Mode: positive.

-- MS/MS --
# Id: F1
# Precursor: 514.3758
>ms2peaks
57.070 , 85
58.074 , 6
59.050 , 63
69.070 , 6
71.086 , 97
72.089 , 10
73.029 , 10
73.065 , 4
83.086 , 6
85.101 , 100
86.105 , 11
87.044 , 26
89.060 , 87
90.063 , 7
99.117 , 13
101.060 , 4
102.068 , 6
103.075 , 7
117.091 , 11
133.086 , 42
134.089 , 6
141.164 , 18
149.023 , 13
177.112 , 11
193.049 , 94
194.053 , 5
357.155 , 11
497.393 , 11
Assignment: By mass alone: 141.164 C10H21+, 117.091 C6H13O2+, 103.075 C5H11O2+, 99.117 C7H15+, 89.060 C4H9O2+, 87.044 C4H7O2+, 85.101 C6H13+, 83.086 C6H11+, 73.029 C3H5O2+, 71.086 C5H11+, 69.070 C5H9+, 59.050 C3H7O+, 57.070 C4H9+. The spectrum may be mixed. Retention 14.3 min. Energy setting: 30.

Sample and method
Instrument: Thermo Scientific Q Exactive Plus
MassIVE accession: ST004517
